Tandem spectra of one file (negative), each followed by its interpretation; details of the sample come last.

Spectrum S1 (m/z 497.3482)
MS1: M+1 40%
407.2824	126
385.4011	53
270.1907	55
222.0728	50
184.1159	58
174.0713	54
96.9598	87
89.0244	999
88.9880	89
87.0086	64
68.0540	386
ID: Tentative composition C28H49O7-. This scan alone may not settle the call. RT 667 s. CE 30.
Peaks:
- 87.0086: C3H3O3-
- 88.9880: C2HO4-
- 89.0244: C3H5O3-

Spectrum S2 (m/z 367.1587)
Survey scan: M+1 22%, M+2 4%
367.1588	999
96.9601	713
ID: Tentatively dehydroepiandrosterone sulfate, CC12CCC3C(CC=C4CC(OS(=O)(=O)O)CCC43C)C1CCC2=O (C19H28O5S, [M-H]-). Class: Steroids and steroid derivatives. RT 648 s. CE 30.
Peaks:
- 96.9601: HO4S-
- 367.1588: C19H27O5S- (precursor)
Ranked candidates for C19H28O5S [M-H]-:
- 62% dehydroepiandrosterone sulfate, CC12CCC3C(CC=C4CC(OS(=O)(=O)O)CCC43C)C1CCC2=O
- 12% CC1CC2C(CC=C3CC(OS(=O)(=O)O)CCC32C)C2CCC(=O)C12
- 5% testosterone sulfate, CC12CCC(=O)C=C1CCC1C2CCC2(C)C(OS(=O)(=O)O)CCC12
- 21% something else

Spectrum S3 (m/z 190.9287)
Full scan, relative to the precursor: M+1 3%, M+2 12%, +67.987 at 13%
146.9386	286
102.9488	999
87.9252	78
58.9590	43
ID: Reads as inorganic or metal-containing ion. RT 653 s. CE 30.

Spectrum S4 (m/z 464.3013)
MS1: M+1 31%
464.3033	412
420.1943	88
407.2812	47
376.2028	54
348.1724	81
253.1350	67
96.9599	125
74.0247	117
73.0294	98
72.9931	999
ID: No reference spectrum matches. Formula candidates: C26H42NO6- (score 0.60, explains 51%). If right, neutral C26H43NO6, [M-H]-. Assuming C26H42NO6-: fragment formulas: 407.2812 C24H39O5-, 74.0247 C2H4NO2-, 73.0294 C3H5O2-, 72.9931 C2HO3-. RT 668 s. CE 30.

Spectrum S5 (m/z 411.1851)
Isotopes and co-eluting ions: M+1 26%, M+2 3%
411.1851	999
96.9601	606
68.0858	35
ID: Tentative composition C21H31O6S-. RT 664 s. CE 30.
Peaks:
- 96.9601: HO4S-
- 411.1851: C21H31O6S- (precursor)
Ranked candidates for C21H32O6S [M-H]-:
- 37% 17-Hydroxypregnenolone sulfate, CC(=O)C1(O)CCC2C3CC=C4CC(OS(=O)(=O)O)CCC4(C)C3CCC21C
- 63% something else

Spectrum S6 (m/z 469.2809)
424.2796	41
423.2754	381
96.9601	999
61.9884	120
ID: Tentative composition C25H41O8-. The spectrum may be mixed. RT 664 s. CE 30.

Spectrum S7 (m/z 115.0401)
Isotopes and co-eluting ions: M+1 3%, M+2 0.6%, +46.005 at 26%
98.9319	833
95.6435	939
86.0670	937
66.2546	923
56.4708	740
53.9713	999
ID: Composition C5H7O3-; not identified further. Much of the strong signal is not assigned to this ion. RT 654 s. CE 30.

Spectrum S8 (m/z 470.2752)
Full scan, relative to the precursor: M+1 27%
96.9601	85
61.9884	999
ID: Tentative composition C24H40NO8-. This scan alone may not settle the call. RT 665 s. CE 30.

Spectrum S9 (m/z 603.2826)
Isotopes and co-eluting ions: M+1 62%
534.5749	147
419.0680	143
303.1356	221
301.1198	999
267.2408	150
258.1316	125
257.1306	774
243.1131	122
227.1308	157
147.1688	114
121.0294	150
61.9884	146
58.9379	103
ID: Tentative composition C33H39N4O7-. Another ion of the same compound would help confirm this. RT 666 s. CE 30.
Peaks:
- 121.0294: C7H5O2-
- 227.1308: C13H15N4-
- 243.1131: C14H15N2O2-
- 301.1198: C16H17N2O4-
- 303.1356: C16H19N2O4-

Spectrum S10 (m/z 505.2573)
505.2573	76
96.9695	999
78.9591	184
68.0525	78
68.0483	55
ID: Tentative composition C24H42O9P-. RT 668 s. CE 30.
Peaks:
- 78.9591: O3P-
- 96.9695: H2O4P-
- 505.2573: C24H42O9P- (precursor)

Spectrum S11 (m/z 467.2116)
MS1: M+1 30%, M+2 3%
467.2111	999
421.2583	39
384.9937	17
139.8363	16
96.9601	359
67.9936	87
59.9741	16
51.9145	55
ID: Tentative composition C24H35O7S-. Another ion of the same compound would help confirm this. RT 652 s. CE 30.
Peaks:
- 96.9601: HO4S-
- 467.2111: C24H35O7S- (precursor)

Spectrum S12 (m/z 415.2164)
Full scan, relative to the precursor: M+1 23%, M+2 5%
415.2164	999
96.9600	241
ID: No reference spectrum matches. Formula candidates: C21H35O6S- (score 0.24, explains 57%). RT 654 s. CE 30.

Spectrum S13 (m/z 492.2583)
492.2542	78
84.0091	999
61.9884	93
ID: Tentative composition C24H39NNaO8-. Another ion of the same compound would help confirm this. The spectrum may be mixed. RT 667 s. CE 30.
Peaks:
- 84.0091: C3H2NO2-
- 492.2542: C24H39NNaO8- (precursor)

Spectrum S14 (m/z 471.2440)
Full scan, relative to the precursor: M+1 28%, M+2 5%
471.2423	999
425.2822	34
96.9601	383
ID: Tentatively Ursodeoxycholic acid 3-sulfate, CC(CCC(=O)O)C1CCC2C3C(O)CC4CC(OS(=O)(=O)O)CCC4(C)C3CCC12C or a related isomer (C24H40O7S, [M-H]-). Class: Steroids and steroid derivatives. RT 649 s. CE 30.
Peaks:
- 96.9601: HO4S-
- 471.2423: C24H39O7S- (precursor)
Ranked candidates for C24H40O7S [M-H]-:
- 11% 3-Ketopetromyzonol sulfate, CC(CCCOS(=O)(=O)O)C1CCC2C3C(O)CC4CC(=O)CCC4(C)C3CC(O)C12C
- 9% CC(CCC(=O)O)C1CCC2C3CCC4CC(OS(=O)(=O)O)CCC4(C)C3CC(O)C12C
- 9% Ursodeoxycholic acid 3-sulfate, CC(CCC(=O)O)C1CCC2C3C(O)CC4CC(OS(=O)(=O)O)CCC4(C)C3CCC12C
- 7% deoxycholic acid 12-sulfate, CC(CCC(=O)O)C1CCC2C3CCC4CC(O)CCC4(C)C3CC(OS(=O)(=O)O)C12C
- 64% something else

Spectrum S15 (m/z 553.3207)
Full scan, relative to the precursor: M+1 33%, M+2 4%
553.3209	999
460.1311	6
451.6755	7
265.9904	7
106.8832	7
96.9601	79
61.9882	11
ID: Tentative composition C30H49O7S-. This scan alone may not settle the call. RT 659 s. CE 30.
Peaks:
- 96.9601: HO4S-
- 553.3209: C30H49O7S- (precursor)

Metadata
Mass spectrometer: Thermo Scientific Q Exactive Plus
MassIVE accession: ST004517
